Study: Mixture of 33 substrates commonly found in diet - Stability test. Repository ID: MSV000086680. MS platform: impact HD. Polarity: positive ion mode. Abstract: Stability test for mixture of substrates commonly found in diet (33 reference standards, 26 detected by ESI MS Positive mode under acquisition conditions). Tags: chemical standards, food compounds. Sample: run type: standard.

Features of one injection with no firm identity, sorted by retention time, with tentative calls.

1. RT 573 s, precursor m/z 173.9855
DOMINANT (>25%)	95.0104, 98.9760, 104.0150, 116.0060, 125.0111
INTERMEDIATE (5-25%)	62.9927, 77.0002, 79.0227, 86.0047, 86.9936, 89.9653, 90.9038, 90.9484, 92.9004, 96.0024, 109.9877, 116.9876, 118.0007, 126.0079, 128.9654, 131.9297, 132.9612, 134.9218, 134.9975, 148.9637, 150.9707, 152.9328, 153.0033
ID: Likely inorganic or metal-containing ion. This scan alone may not settle the call. Estimated probability 0.78.

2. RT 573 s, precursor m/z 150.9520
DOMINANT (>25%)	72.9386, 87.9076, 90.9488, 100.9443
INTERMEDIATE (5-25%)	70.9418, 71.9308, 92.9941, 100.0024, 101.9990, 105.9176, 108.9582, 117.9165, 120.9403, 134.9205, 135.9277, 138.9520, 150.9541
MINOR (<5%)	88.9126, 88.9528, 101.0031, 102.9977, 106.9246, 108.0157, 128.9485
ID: Likely inorganic or metal-containing ion. Estimated probability 0.80.

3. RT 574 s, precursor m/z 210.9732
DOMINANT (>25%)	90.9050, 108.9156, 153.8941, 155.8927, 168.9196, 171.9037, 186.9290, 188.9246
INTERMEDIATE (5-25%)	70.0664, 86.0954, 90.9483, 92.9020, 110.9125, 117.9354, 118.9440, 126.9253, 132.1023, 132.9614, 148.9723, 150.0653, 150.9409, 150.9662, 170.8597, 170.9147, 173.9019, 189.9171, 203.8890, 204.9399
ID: Likely inorganic or metal-containing ion. Estimated probability 0.80.

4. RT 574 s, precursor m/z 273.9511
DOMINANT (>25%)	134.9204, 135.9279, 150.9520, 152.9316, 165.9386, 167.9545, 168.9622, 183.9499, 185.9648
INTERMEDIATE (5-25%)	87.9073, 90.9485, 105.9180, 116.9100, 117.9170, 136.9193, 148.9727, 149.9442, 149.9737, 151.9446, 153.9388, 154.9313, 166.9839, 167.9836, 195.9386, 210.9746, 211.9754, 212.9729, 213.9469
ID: Likely inorganic or metal-containing ion. Estimated probability 0.80.

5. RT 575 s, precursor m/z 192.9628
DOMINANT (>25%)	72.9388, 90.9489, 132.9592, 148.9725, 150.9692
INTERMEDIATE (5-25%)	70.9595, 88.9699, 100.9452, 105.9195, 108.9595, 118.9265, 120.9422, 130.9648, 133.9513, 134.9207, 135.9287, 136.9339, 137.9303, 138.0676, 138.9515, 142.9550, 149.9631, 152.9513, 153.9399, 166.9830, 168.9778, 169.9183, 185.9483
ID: Likely inorganic or metal-containing ion. Estimated probability 0.80.

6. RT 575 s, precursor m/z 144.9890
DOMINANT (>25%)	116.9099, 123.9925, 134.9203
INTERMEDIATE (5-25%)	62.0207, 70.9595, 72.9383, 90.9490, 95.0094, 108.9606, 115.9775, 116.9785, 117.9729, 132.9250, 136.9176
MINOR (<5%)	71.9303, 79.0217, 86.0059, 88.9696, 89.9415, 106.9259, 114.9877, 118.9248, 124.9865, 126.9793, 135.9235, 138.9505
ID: Likely inorganic or metal-containing ion. Estimated probability 0.80.

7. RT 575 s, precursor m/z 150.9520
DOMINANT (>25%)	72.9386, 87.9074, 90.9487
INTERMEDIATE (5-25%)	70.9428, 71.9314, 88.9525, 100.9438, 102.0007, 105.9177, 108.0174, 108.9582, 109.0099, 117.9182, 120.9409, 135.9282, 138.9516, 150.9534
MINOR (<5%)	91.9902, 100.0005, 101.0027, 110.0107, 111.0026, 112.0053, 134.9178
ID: Likely inorganic or metal-containing ion. Estimated probability 0.80.

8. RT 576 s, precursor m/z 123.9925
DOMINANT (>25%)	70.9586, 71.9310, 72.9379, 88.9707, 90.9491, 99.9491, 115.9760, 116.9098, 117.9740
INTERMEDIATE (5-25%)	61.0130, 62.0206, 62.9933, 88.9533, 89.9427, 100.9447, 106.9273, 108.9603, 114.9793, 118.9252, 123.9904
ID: Likely inorganic or metal-containing ion. Estimated probability 0.80.

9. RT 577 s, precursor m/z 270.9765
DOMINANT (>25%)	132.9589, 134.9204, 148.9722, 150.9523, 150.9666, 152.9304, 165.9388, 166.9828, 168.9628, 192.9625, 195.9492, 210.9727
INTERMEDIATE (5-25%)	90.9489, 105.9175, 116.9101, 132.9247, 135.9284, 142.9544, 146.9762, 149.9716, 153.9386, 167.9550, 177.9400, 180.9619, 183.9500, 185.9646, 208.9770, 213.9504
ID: Likely inorganic or metal-containing ion. Estimated probability 0.80.

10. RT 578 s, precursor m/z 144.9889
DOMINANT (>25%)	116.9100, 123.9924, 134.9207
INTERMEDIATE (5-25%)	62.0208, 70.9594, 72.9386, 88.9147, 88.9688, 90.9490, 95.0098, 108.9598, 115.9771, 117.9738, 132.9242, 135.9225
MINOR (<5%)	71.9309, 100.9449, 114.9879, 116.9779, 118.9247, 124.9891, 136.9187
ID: Likely inorganic or metal-containing ion. Estimated probability 0.80.

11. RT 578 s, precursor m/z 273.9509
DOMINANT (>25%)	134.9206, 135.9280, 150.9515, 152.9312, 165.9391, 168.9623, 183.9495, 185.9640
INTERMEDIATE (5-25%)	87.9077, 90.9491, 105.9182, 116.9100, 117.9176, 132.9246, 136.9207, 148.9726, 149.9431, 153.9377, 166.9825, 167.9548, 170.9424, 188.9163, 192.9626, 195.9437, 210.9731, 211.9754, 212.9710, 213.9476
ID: Likely inorganic or metal-containing ion. Estimated probability 0.80.

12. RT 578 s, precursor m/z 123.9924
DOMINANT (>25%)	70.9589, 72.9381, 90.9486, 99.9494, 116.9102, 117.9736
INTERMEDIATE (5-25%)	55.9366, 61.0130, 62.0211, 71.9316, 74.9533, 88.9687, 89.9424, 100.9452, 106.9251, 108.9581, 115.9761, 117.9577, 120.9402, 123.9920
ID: Likely inorganic or metal-containing ion. Estimated probability 0.80.

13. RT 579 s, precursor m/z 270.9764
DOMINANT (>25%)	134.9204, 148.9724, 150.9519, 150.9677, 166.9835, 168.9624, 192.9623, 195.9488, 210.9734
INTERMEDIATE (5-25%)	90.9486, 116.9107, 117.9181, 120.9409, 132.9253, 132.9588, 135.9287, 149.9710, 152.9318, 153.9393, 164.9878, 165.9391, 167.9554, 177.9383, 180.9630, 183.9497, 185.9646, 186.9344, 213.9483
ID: Likely inorganic or metal-containing ion. Estimated probability 0.80.

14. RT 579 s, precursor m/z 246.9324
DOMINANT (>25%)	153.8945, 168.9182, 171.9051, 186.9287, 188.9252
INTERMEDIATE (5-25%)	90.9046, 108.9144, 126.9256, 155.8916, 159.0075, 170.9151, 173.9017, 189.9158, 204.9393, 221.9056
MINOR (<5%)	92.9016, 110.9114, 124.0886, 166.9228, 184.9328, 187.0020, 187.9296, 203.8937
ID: Likely inorganic or metal-containing ion. Estimated probability 0.80.

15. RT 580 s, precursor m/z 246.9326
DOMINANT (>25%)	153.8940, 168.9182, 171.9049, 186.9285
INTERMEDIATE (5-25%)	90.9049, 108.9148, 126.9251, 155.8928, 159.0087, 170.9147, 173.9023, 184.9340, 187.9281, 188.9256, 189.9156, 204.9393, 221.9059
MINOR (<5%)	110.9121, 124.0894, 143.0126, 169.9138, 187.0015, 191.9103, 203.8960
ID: Likely inorganic or metal-containing ion. Estimated probability 0.80.

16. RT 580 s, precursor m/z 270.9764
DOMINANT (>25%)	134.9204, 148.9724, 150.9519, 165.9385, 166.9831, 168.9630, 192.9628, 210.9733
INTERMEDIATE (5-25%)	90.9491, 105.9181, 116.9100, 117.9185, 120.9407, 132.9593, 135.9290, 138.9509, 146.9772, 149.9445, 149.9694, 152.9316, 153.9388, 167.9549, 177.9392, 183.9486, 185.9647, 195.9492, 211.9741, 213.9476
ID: Likely inorganic or metal-containing ion. Estimated probability 0.80.

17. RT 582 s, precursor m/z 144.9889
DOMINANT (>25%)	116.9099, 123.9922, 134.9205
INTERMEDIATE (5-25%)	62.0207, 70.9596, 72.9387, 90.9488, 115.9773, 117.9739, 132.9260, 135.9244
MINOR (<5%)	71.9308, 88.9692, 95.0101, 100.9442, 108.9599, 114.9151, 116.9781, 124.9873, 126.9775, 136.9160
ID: Likely inorganic or metal-containing ion. Estimated probability 0.80.

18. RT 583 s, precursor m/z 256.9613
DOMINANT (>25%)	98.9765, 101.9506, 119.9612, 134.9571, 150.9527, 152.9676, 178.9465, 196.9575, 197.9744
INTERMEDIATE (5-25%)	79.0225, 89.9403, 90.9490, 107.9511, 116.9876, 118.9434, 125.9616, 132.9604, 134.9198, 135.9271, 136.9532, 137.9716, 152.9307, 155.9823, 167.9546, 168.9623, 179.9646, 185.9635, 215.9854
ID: Likely inorganic or metal-containing ion. Estimated probability 0.80.

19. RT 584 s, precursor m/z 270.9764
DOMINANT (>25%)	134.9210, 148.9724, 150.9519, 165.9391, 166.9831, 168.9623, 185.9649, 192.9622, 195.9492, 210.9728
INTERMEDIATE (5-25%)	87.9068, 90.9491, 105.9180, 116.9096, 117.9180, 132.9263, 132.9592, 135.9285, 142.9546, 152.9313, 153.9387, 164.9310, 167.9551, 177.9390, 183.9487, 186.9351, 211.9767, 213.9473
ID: Likely inorganic or metal-containing ion. Estimated probability 0.80.
